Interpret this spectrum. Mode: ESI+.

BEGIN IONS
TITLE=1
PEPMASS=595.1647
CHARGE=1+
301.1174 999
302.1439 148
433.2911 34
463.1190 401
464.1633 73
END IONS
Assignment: Best ion formula, uncertain: C27H31O15+. A better scan would help confirm this. Much of the strong signal is not assigned to this ion. Elutes at 46.5 min. CE 35.

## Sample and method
Listed for the study as a whole: Petroselinum crispum, blank sample
MS platform: LTQ-FT (Thermo Fisher Scientific)
Run details: tissue: shoot; organism: Petroselinum crispum; treatment: cultivation shelf grown, 34S labeled; cultivar: Paramount
Title: LC-MS analysis of parsley
